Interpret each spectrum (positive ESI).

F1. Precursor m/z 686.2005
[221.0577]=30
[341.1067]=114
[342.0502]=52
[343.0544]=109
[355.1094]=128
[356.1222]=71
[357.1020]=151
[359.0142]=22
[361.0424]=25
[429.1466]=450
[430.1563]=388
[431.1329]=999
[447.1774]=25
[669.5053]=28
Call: Likely siloxane background ion. A better scan would help confirm this. Estimated probability 0.93. RT 61.3 min.

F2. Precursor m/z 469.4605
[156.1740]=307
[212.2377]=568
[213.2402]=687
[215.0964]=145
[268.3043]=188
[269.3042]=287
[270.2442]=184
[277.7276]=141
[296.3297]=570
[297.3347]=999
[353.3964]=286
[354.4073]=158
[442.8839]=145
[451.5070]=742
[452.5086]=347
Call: Ion formula probably C30H61O3+. A better scan would help confirm this. RT 61.3 min.

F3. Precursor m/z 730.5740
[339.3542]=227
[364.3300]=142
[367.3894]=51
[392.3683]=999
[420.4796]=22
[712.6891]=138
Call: Ion formula probably C41H81NO7P+. A better scan would help confirm this. RT 61.3 min.

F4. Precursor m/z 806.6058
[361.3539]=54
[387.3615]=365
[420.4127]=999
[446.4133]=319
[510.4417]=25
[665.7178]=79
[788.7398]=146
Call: The ion is C47H85NO7P+. A better scan would help confirm this. Some main peaks are unassigned, so the spectrum may be mixed. RT 61.5 min.

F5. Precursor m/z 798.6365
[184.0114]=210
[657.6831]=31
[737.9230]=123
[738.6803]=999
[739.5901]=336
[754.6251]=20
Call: Ion formula probably C46H89NO7P+. A better scan would help confirm this. Some main peaks are unassigned, so the spectrum may be mixed. RT 61.5 min.

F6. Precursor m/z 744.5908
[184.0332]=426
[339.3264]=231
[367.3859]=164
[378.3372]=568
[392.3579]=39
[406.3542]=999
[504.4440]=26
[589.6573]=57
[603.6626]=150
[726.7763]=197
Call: Ion formula probably C42H83NO7P+. A better scan would help confirm this. RT 61.5 min.

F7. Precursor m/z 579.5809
[281.2955]=31
[282.2794]=103 <C18H36NO+>
[295.3109]=262 <C19H39N2+>
[296.2948]=999 <C19H38NO+>
[299.3060]=46 <C18H39N2O+>
[309.3267]=262 <C20H41N2+>
[310.3105]=997 <C20H40NO+>
[313.3213]=431 <C19H41N2O+>
[323.3423]=31
[324.3263]=105 <C21H42NO+>
[327.3370]=437 <C20H43N2O+>
[341.3526]=42 <C21H45N2O+>
[579.5814]=43 <C37H75N2O2+ precursor>
Call: [M+H]+ of C37H74N2O2; probably N-[2-(heptadecanoylamino)ethyl]octadecanamide, CCCCCCCCCCCCCCCCCC(=O)NCCNC(=O)CCCCCCCCCCCCCCCC or a near isomer. Class: Fatty Acyls. Estimated probability 0.74. RT 61.7 min.
Structure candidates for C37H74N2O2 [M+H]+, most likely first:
0.74 N-[2-(heptadecanoylamino)ethyl]octadecanamide, CCCCCCCCCCCCCCCCCC(=O)NCCNC(=O)CCCCCCCCCCCCCCCC
0.26 something else

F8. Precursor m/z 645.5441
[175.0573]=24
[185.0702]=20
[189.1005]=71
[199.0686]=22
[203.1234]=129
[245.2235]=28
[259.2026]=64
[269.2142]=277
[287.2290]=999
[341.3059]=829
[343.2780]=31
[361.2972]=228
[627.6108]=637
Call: Ion formula probably C41H73O5+. Some main peaks are unassigned, so the spectrum may be mixed. RT 61.8 min.

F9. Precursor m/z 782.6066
[294.3412]=27
[363.3013]=123 <C20H44O3P+>
[364.2696]=82
[390.3084]=147
[391.3495]=401
[392.3040]=999
[393.3376]=68 <C25H45O3+>
[418.4025]=32
[419.3823]=56
[420.3483]=463 <C26H46NO3+>
[421.3235]=52
[444.3554]=24
[446.3622]=114 <C28H48NO3+>
[599.5694]=60
[641.6392]=602
[722.8314]=31
[723.5767]=377
[764.6610]=238
Call: Ion formula probably C45H85NO7P+. Class: Glycerophospholipids. A better scan would help confirm this. Estimated probability 0.88. RT 62.0 min.

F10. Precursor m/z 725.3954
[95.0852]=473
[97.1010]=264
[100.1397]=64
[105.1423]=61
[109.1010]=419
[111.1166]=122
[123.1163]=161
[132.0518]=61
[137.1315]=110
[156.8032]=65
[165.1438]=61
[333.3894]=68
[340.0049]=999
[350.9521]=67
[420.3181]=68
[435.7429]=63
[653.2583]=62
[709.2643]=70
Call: Fragments with one fitting formula: 123.1163 C9H15+, 111.1166 C8H15+, 109.1010 C8H13+, 97.1010 C7H13+, 95.0852 C7H11+. RT 62.3 min.

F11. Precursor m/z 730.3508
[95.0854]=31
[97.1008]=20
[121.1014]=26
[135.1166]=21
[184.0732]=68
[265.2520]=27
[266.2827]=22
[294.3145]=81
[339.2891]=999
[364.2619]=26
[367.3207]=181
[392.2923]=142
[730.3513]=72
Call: Tentative formulas, best first: C31H56NO18+ (score 0.09, explains 96%). RT 62.3 min.

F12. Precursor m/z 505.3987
[93.9863]=251
[95.0850]=884 <C7H11+>
[97.1008]=422 <C7H13+>
[109.1008]=866 <C8H13+>
[121.1009]=342 <C9H13+>
[123.1167]=999 <C9H15+>
[137.1317]=319 <C10H17+>
[181.0522]=258 <C12H7NO+•>
[219.2368]=292
[226.0644]=256
[257.2634]=263
[284.9899]=259
[319.9916]=249
[363.7550]=230
[435.4190]=302
[455.4615]=755
[460.8682]=260
Call: Ion formula probably C30H53N2O4+. A better scan would help confirm this. Estimated probability 0.80. RT 62.3 min.

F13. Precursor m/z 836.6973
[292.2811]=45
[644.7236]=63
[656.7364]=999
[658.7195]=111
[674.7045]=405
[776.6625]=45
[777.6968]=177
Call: The ion is C50H94NO8+. A better scan would help confirm this. Some main peaks are unassigned, so the spectrum may be mixed. RT 62.6 min.

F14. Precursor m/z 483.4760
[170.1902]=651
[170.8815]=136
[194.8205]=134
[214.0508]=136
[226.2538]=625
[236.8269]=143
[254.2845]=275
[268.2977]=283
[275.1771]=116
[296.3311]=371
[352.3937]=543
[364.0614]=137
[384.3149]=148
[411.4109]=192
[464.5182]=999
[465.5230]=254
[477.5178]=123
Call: Ion formula probably C31H63O3+. A better scan would help confirm this. RT 62.7 min.

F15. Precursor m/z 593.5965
[309.3269]=280 <C20H41N2+>
[310.3102]=999 <C20H40NO+>
[311.3138]=134
[327.3369]=505 <C20H43N2O+>
[328.3404]=70
[593.5986]=24 <C38H77N2O2+ precursor>
Call: [M+H]+ of C38H76N2O2; probably CCCCCCCCCCCCCCCCCC(=O)NCCNC(=O)CCCCCCCCCCCCCCCCC or a near isomer. Class: Fatty Acyls. Estimated probability 0.75. RT 62.7 min.
Structure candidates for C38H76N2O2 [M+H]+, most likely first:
0.75 CCCCCCCCCCCCCCCCCC(=O)NCCNC(=O)CCCCCCCCCCCCCCCCC
0.25 something else

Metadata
Source: Homo sapiens
MS platform: LTQ Orbitrap Velos
Material: Calu-3 2B4 cells
Time: 12 hours
Treatment: MERS-CoV expressing RFP infection
Method: lipidomics, positive mode
Dataset: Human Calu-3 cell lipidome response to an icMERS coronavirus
